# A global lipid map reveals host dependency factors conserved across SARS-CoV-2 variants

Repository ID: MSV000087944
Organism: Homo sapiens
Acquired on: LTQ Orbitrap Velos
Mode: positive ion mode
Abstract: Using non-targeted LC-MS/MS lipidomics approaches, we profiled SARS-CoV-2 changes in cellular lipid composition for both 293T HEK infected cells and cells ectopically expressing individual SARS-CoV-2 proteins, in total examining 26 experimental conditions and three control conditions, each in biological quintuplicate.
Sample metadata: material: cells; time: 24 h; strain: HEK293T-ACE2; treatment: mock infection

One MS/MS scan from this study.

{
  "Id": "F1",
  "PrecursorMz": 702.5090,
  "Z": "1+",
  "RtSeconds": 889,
  "peaks": [[184.0394, 999, "C11H6NO2+"], [613.5982, 22], [639.6146, 28], [640.6162, 21], [642.5762, 43], [666.6480, 28], [683.6749, 167], [684.6409, 232], [685.5795, 27]]
}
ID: A weak lead: PC 30:2, C38H72NO8P, [M+H]+.
